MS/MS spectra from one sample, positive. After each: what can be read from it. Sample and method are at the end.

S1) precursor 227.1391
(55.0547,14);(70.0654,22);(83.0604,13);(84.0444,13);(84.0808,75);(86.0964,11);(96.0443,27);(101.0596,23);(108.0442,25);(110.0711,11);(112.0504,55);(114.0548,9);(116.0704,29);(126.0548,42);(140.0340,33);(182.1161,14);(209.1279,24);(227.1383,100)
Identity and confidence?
Ion formula probably C11H19N2O3+. tR 0.4 min.
Peak assignments: 55.0547 C4H7+; 70.0654 C4H8N+; 83.0604 C4H7N2+; 84.0444 C4H6NO+; 84.0808 C5H10N+; 86.0964 C5H12N+; 96.0443 C5H6NO+; 101.0596 C5H9O2+; 108.0442 C6H6NO+; 116.0704 C5H10NO2+; 126.0548 C6H8NO2+; 140.0340 C6H6NO3+ loss of C5H13N; 182.1161 C10H16NO2+ loss of CH3NO; 209.1279 C11H17N2O2+ loss of H2O; 227.1383 C11H19N2O3+ (precursor)

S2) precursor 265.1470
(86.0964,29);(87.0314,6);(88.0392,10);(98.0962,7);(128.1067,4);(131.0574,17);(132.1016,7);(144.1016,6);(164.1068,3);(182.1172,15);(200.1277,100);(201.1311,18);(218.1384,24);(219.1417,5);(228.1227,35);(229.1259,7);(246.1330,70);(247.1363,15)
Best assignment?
Ion C11H22NO6+, likely [M+H]+ of C11H21NO6; structure open. Likely class: Carboxylic acids and derivatives. The selected precursor is its M+1 isotope peak. tR 0.4 min.

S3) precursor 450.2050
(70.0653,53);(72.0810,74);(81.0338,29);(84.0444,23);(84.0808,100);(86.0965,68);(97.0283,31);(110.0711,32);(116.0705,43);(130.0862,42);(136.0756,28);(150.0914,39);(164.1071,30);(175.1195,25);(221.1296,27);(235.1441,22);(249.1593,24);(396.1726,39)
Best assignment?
Neutral losses: 3 H2O to 396.1726. Fragments with one fitting formula: 116.0705 C5H10NO2+, 86.0965 C5H12N+, 84.0808 C5H10N+, 84.0444 C4H6NO+, 72.0810 C4H10N+, 70.0653 C4H8N+. Candidate ion formulas, none certain: C22H32N3O5S+ (score 0.12, explains 100%). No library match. tR 0.5 min.

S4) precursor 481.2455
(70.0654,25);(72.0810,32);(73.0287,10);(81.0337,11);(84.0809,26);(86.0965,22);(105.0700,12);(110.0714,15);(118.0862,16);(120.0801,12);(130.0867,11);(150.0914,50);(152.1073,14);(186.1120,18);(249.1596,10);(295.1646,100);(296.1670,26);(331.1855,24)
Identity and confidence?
Fragments with one fitting formula: 130.0867 C6H12NO2+, 118.0862 C5H12NO2+, 105.0700 C8H9+, 86.0965 C5H12N+, 84.0809 C5H10N+, 73.0287 C3H5O2+, 72.0810 C4H10N+, 70.0654 C4H8N+. No confident formula. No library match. tR 0.6 min.

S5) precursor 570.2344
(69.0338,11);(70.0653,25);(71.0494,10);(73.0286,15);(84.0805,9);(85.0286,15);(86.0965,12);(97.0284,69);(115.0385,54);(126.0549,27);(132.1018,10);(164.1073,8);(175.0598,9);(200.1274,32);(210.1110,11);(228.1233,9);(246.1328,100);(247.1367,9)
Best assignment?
Ion C23H40NO15+, likely [M+H]+ of C23H39NO15; structure open. This scan alone may not settle the call. tR 0.7 min.
Peak assignments: 69.0338 C4H5O+; 70.0653 C4H8N+; 71.0494 C4H7O+; 73.0286 C3H5O2+; 84.0805 C5H10N+; 85.0286 C4H5O2+; 86.0965 C5H12N+; 97.0284 C5H5O2+; 115.0385 C5H7O3+; 126.0549 C6H8NO2+; 132.1018 C6H14NO2+; 164.1073 C10H14NO+; 175.0598 C7H11O5+; 200.1274 C10H18NO3+; 210.1110 C11H16NO3+; 228.1233 C11H18NO4+; 246.1328 C11H20NO5+

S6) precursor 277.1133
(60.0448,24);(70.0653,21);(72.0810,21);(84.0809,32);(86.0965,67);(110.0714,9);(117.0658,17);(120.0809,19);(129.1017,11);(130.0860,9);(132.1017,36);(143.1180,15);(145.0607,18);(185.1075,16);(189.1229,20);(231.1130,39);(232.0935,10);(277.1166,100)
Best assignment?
Ion formula probably C12H18N2NaO4+. This scan alone may not settle the call. tR 0.8 min.
Peak assignments: 60.0448 C2H6NO+; 70.0653 C4H8N+; 72.0810 C4H10N+; 84.0809 C5H10N+; 86.0965 C5H12N+; 117.0658 C4H9N2O2+; 129.1017 C6H13N2O+; 130.0860 C6H12NO2+; 132.1017 C6H14NO2+; 143.1180 C7H15N2O+; 145.0607 C5H9N2O3+; 185.1075 C12H13N2+ loss of H5NaO4; 189.1229 C8H17N2O3+ loss of C4HNaO; 232.0935 C11H15NNaO3+ loss of CH3NO; 277.1166 C12H18N2NaO4+ (precursor)

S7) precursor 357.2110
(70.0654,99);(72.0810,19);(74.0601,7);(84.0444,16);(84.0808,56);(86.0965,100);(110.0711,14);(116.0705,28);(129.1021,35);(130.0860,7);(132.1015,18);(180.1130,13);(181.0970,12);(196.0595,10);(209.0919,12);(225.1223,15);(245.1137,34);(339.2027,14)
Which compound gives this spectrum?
Ion C16H29N4O5+, likely [M+H]+ of C16H28N4O5; structure open. tR 1.0 min.
Peak assignments: 70.0654 C4H8N+; 72.0810 C4H10N+; 74.0601 C3H8NO+; 84.0444 C4H6NO+; 84.0808 C5H10N+; 86.0965 C5H12N+; 110.0711 C5H8N3+; 116.0705 C5H10NO2+; 129.1021 C6H13N2O+; 130.0860 C6H12NO2+; 132.1015 C6H14NO2+; 180.1130 C9H14N3O+; 181.0970 C9H13N2O2+; 196.0595 C9H10NO4+; 209.0919 C10H13N2O3+; 225.1223 C11H17N2O3+; 245.1137 C10H17N2O5+; 339.2027 C16H27N4O4+ loss of H2O

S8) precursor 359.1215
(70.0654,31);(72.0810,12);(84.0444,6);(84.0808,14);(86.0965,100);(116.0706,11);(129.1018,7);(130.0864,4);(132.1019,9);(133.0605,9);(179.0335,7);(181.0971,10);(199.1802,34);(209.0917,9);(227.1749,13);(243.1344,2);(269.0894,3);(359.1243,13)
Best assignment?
Ion formula probably C16H20N2NaO6+. Another ion of the same compound would help confirm this. tR 1.2 min.
Peak assignments: 70.0654 C4H8N+; 72.0810 C4H10N+; 84.0444 C4H6NO+; 84.0808 C5H10N+; 86.0965 C5H12N+; 116.0706 C5H10NO2+; 129.1018 C6H13N2O+; 130.0864 C6H12NO2+; 132.1019 C6H14NO2+; 133.0605 C4H9N2O3+; 179.0335 C9H7O4+; 181.0971 C9H13N2O2+; 209.0917 C10H13N2O3+; 359.1243 C16H20N2NaO6+ (precursor)

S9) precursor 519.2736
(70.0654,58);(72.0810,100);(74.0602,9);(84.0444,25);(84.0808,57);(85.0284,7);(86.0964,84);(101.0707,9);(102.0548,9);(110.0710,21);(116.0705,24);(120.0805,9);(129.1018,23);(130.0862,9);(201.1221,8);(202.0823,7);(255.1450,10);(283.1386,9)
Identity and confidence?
Fragments with one fitting formula: 116.0705 C5H10NO2+, 102.0548 C4H8NO2+, 101.0707 C4H9N2O+, 86.0964 C5H12N+, 85.0284 C4H5O2+, 84.0808 C5H10N+, 84.0444 C4H6NO+, 74.0602 C3H8NO+, 72.0810 C4H10N+, 70.0654 C4H8N+. No confident formula. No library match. tR 1.5 min.

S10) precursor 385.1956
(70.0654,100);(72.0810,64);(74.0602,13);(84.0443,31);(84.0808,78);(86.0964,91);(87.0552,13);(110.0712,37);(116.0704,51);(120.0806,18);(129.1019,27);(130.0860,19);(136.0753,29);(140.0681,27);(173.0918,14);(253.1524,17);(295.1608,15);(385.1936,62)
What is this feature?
Ion C16H30N2NaO7+, likely [M+Na]+ of C16H30N2O7; structure open. Another ion of the same compound would help confirm this. tR 1.6 min.
Peak assignments: 70.0654 C4H8N+; 72.0810 C4H10N+; 74.0602 C3H8NO+; 84.0443 C4H6NO+; 84.0808 C5H10N+; 86.0964 C5H12N+; 87.0552 C3H7N2O+; 116.0704 C5H10NO2+; 129.1019 C6H13N2O+; 130.0860 C6H12NO2+; 136.0753 C8H10NO+; 140.0681 C5H11NNaO2+; 173.0918 C7H13N2O3+; 253.1524 C11H22N2NaO3+; 295.1608 C13H24N2NaO4+ loss of C3H6O3; 385.1936 C16H30N2NaO7+ (precursor)

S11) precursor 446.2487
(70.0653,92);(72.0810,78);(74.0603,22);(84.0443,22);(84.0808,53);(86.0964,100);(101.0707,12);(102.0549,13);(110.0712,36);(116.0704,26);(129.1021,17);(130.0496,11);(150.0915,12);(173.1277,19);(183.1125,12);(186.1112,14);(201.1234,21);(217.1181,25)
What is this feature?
Fragments with one fitting formula: 130.0496 C5H8NO3+, 116.0704 C5H10NO2+, 102.0549 C4H8NO2+, 101.0707 C4H9N2O+, 86.0964 C5H12N+, 84.0808 C5H10N+, 84.0443 C4H6NO+, 74.0603 C3H8NO+, 72.0810 C4H10N+, 70.0653 C4H8N+. Candidate ion formulas, none certain: C20H36N3O8+ (score 0.15, explains 100%). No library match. tR 1.6 min.

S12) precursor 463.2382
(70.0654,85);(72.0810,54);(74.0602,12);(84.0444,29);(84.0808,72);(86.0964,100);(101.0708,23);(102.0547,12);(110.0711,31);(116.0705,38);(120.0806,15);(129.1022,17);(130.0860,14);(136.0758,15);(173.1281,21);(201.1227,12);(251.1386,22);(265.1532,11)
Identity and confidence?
Ion formula probably C19H35N4O9+. Another ion of the same compound would help confirm this. tR 1.7 min.
Peak assignments: 70.0654 C4H8N+; 72.0810 C4H10N+; 74.0602 C3H8NO+; 84.0444 C4H6NO+; 84.0808 C5H10N+; 86.0964 C5H12N+; 101.0708 C4H9N2O+; 102.0547 C4H8NO2+; 110.0711 C5H8N3+; 116.0705 C5H10NO2+; 129.1022 C6H13N2O+; 130.0860 C6H12NO2+; 136.0758 C8H10NO+; 173.1281 C8H17N2O2+; 201.1227 C9H17N2O3+; 251.1386 C13H19N2O3+; 265.1532 C14H21N2O3+

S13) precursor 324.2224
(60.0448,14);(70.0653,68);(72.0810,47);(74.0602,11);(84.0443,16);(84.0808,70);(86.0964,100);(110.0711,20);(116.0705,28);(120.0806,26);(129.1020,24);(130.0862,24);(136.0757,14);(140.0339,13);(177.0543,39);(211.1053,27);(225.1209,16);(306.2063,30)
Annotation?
Fragments with one fitting formula: 116.0705 C5H10NO2+, 86.0964 C5H12N+, 84.0808 C5H10N+, 84.0443 C4H6NO+, 74.0602 C3H8NO+, 72.0810 C4H10N+, 70.0653 C4H8N+, 60.0448 C2H6NO+. No confident formula. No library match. tR 1.8 min.

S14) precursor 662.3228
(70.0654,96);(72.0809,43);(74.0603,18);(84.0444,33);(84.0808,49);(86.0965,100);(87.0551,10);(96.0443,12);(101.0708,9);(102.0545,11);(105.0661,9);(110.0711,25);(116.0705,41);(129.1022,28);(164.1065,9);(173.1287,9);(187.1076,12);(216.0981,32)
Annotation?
Fragments with one fitting formula: 116.0705 C5H10NO2+, 102.0545 C4H8NO2+, 101.0708 C4H9N2O+, 87.0551 C3H7N2O+, 86.0965 C5H12N+, 84.0808 C5H10N+, 84.0444 C4H6NO+, 74.0603 C3H8NO+, 72.0809 C4H10N+, 70.0654 C4H8N+. No confident formula. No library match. tR 2.0 min.

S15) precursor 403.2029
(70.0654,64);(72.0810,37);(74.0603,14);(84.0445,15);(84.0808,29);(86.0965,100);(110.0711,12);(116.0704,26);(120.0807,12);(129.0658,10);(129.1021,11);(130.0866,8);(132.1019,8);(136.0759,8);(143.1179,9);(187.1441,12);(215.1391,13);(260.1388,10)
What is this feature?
Fragments with one fitting formula: 116.0704 C5H10NO2+, 86.0965 C5H12N+, 84.0808 C5H10N+, 84.0445 C4H6NO+, 74.0603 C3H8NO+, 72.0810 C4H10N+, 70.0654 C4H8N+. No confident formula. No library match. tR 2.1 min.

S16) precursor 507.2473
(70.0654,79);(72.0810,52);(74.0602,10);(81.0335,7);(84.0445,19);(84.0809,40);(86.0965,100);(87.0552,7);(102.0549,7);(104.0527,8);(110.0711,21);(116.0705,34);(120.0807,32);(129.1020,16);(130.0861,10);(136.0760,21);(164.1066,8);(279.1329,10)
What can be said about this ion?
Fragments with one fitting formula: 116.0705 C5H10NO2+, 102.0549 C4H8NO2+, 87.0552 C3H7N2O+, 86.0965 C5H12N+, 84.0809 C5H10N+, 84.0445 C4H6NO+, 74.0602 C3H8NO+, 72.0810 C4H10N+, 70.0654 C4H8N+. No confident formula. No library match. tR 2.2 min.

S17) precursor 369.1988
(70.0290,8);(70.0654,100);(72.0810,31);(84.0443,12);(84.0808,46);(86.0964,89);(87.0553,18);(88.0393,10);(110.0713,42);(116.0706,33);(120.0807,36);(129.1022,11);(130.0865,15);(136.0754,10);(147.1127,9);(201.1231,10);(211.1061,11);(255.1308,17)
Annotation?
Fragments with one fitting formula: 116.0706 C5H10NO2+, 88.0393 C3H6NO2+, 87.0553 C3H7N2O+, 86.0964 C5H12N+, 84.0808 C5H10N+, 84.0443 C4H6NO+, 72.0810 C4H10N+, 70.0654 C4H8N+, 70.0290 C3H4NO+. No confident formula. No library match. tR 2.2 min.

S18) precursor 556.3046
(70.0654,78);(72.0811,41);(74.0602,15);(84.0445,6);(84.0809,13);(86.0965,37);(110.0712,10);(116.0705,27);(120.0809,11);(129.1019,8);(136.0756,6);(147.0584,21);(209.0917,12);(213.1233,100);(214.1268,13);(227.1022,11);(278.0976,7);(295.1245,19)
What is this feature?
Ion C24H42N7O8+, likely [M+H]+ of C24H41N7O8; structure open. This scan alone may not settle the call. tR 2.3 min.
Peak assignments: 70.0654 C4H8N+; 72.0811 C4H10N+; 74.0602 C3H8NO+; 84.0445 C4H6NO+; 84.0809 C5H10N+; 86.0965 C5H12N+; 110.0712 C5H8N3+; 116.0705 C5H10NO2+; 129.1019 C6H13N2O+; 136.0756 C8H10NO+; 209.0917 C10H13N2O3+; 213.1233 C10H17N2O3+

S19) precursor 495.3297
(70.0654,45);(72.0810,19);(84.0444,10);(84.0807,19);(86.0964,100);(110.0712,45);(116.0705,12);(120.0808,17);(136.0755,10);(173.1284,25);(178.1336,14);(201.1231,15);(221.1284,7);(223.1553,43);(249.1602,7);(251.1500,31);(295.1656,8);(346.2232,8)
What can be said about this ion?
Ion C24H43N6O5+, likely [M+H]+ of C24H42N6O5; structure open. tR 2.3 min.
Peak assignments: 70.0654 C4H8N+; 72.0810 C4H10N+; 84.0444 C4H6NO+; 84.0807 C5H10N+; 86.0964 C5H12N+; 110.0712 C5H8N3+; 116.0705 C5H10NO2+; 136.0755 C8H10NO+; 173.1284 C8H17N2O2+; 178.1336 C10H16N3+; 201.1231 C9H17N2O3+; 221.1284 C12H17N2O2+; 249.1602 C14H21N2O2+; 251.1500 C12H19N4O2+; 295.1656 C15H23N2O4+; 346.2232 C18H28N5O2+

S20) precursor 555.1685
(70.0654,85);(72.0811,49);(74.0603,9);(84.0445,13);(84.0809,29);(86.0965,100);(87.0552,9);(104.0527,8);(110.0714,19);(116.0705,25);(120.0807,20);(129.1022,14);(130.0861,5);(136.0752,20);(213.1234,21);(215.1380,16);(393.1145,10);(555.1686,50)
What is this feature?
Neutral losses: C6H10O5 to 393.1145. Fragments with one fitting formula: 116.0705 C5H10NO2+, 87.0552 C3H7N2O+, 86.0965 C5H12N+, 84.0809 C5H10N+, 84.0445 C4H6NO+, 74.0603 C3H8NO+, 72.0811 C4H10N+, 70.0654 C4H8N+. No confident formula. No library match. tR 2.4 min.

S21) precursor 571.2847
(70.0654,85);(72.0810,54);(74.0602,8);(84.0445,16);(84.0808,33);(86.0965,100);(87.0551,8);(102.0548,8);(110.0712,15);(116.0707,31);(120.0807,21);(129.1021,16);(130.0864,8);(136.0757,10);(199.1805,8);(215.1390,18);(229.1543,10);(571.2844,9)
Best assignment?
Fragments with one fitting formula: 116.0707 C5H10NO2+, 102.0548 C4H8NO2+, 87.0551 C3H7N2O+, 86.0965 C5H12N+, 84.0808 C5H10N+, 84.0445 C4H6NO+, 74.0602 C3H8NO+, 72.0810 C4H10N+, 70.0654 C4H8N+. Candidate ion formulas, none certain: C27H43N2O11+ (score 0.09, explains 96%). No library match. tR 2.4 min.

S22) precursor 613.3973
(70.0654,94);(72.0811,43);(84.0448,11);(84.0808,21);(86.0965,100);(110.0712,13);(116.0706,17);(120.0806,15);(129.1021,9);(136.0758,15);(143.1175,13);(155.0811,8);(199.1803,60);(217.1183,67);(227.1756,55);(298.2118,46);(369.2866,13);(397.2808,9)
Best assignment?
Fragments with one fitting formula: 116.0706 C5H10NO2+, 86.0965 C5H12N+, 84.0808 C5H10N+, 84.0448 C4H6NO+, 72.0811 C4H10N+, 70.0654 C4H8N+. No confident formula. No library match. tR 2.5 min.

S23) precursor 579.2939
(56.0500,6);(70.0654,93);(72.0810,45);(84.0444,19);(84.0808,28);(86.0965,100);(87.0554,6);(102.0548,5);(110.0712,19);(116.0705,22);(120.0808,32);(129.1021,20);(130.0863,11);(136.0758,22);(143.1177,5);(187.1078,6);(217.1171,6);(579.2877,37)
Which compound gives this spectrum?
Fragments with one fitting formula: 116.0705 C5H10NO2+, 102.0548 C4H8NO2+, 87.0554 C3H7N2O+, 86.0965 C5H12N+, 84.0808 C5H10N+, 84.0444 C4H6NO+, 72.0810 C4H10N+, 70.0654 C4H8N+, 56.0500 C3H6N+. No confident formula. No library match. tR 2.6 min.

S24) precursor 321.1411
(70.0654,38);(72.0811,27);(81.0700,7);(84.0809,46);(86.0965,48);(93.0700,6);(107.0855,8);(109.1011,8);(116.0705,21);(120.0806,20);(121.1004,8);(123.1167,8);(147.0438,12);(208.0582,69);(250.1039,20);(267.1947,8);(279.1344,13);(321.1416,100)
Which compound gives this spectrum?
Ion C14H22N2NaO5+, likely [M+Na]+ of C14H22N2O5; structure open. Another ion of the same compound would help confirm this. tR 2.6 min.
Peak assignments: 70.0654 C4H8N+; 72.0811 C4H10N+; 81.0700 C6H9+; 84.0809 C5H10N+; 86.0965 C5H12N+; 93.0700 C7H9+; 107.0855 C8H11+; 109.1011 C8H13+; 116.0705 C5H10NO2+; 121.1004 C9H13+; 123.1167 C9H15+; 147.0438 C9H7O2+; 208.0582 C8H11NNaO4+; 250.1039 C11H17NNaO4+ loss of C3H5NO; 279.1344 C14H19N2O4+ loss of H3NaO; 321.1416 C14H22N2NaO5+ (precursor)

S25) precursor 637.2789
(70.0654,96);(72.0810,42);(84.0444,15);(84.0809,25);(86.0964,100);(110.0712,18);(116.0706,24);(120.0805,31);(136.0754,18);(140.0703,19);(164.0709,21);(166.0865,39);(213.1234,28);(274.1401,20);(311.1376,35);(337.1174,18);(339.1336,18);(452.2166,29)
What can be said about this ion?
Ion formula probably C28H41N6O11+. The call may need more than this one scan. tR 2.6 min.
Peak assignments: 70.0654 C4H8N+; 72.0810 C4H10N+; 84.0444 C4H6NO+; 84.0809 C5H10N+; 86.0964 C5H12N+; 110.0712 C5H8N3+; 116.0706 C5H10NO2+; 136.0754 C8H10NO+; 140.0703 C7H10NO2+; 164.0709 C9H10NO2+; 166.0865 C9H12NO2+; 213.1234 C10H17N2O3+; 274.1401 C11H20N3O5+; 311.1376 C18H19N2O3+

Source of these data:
Organism: Mus musculus
Mass spectrometer: Q Exactive
Preparation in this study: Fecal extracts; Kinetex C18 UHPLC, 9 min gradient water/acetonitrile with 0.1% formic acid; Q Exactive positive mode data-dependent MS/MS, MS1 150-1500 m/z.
Strain: C57BL/6N
Method: C18 UHPLC, Q Exactive, positive mode
Material: feces
Data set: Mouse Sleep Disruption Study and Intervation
